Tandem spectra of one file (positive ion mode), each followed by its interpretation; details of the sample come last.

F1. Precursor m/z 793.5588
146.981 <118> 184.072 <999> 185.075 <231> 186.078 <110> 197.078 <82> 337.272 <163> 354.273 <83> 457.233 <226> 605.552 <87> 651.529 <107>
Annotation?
Best ion formula, uncertain: C45H79NO8P+. It comes off at 8.6 min.

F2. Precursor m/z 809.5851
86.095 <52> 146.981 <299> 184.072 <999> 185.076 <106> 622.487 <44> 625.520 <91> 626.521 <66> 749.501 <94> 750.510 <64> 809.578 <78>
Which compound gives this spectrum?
Best ion formula, uncertain: C45H82N2O8P+. Another ion of the same compound would help confirm this. Confidence 0.60. It comes off at 8.7 min.
Peak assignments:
  184.072 C5H15NO4P+
  750.510 C42H73NO8P+ (C3H9N lost)

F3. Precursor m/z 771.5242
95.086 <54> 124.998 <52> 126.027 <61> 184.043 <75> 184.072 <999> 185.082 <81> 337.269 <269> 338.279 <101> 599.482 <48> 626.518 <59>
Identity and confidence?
C41H76N2O9P+; most likely C41H75N2O9P as [M+H]+. No structure assigned. Confidence 0.76. It comes off at 8.9 min.
Structure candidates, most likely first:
  SM(d18:2(4E,14Z)/5-iso PGF2VI), CCCC=CCCCCCCCCC=CC(O)C(COP(=O)([O-])OCC[N+](C)(C)C)NC(=O)CC=CCC1C(O)CC(O)C1C=CC(O)CCCCC as [M+H]+ (0.10)
  CCCCCCCCCCCC=CC(O)C(COP(=O)([O-])OCC[N+](C)(C)C)NC(=O)CCCC=CCC1C(=O)CC(O)C1C=CC(O)CCCCC as [M+H]+ (0.05)
  SM(d16:1/6 keto-PGF1alpha), CCCCCCCCCCCC=CC(O)C(COP(=O)([O-])OCC[N+](C)(C)C)NC(=O)CCCCC(=O)CC1C(O)CC(O)C1C=CC(O)CCCCC as [M+H-H2O]+ (0.04)
  none of these (0.81)
Peak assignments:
  95.086 C7H11+
  124.998 C4HN2O3+
  184.072 C5H15NO4P+
  337.269 C16H37N2O5+
  338.279 C17H41NO3P+

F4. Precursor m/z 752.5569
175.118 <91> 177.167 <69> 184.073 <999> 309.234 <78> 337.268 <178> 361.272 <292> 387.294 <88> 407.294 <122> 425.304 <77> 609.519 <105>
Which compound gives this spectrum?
Best ion formula, uncertain: C43H79NO7P+. Class: Glycerophospholipids. Confidence 0.77. It comes off at 9.3 min.
Peak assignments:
  184.073 C5H15NO4P+
  361.272 C23H37O3+
  407.294 C28H39O2+

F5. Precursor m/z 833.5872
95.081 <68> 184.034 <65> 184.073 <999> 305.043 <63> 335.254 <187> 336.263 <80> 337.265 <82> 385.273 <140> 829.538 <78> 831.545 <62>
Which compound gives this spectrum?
Probably PC 40:7, C48H82NO8P, as [M+H]+. The selected precursor is its M+1 isotope peak. Confidence 0.78. It comes off at 9.7 min.

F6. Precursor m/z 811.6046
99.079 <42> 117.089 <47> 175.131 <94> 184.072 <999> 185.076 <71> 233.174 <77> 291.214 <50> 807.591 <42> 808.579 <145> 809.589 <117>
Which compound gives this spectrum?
Tentatively the lipid PC 38:4 (C46H84NO8P, [M+H]+). The selected precursor is its M+1 isotope peak. Confidence 0.64. It comes off at 9.8 min.

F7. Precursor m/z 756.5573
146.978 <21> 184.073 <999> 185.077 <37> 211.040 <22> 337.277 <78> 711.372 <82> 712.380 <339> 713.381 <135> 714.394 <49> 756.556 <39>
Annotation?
Probably PC 34:3, C42H78NO8P, as [M+H]+. Confidence 0.87. It comes off at 10.5 min.
Peak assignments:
  184.073 C5H15NO4P+
  756.556 C42H79NO8P+ precursor

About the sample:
Sample origin: Mus musculus
Instrument: maXis
Health: healthy
Extract: methanol-water (7:3)
Background: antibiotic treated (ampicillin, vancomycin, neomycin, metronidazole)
Material: duodenum
Treatment: gavage of Tyrosocholic acid
Method: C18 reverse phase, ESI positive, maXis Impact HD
Dataset: Antibiotic Mice All Tissue
Tags: Antibiotics, Bile Acids, Mice tissue
Accession: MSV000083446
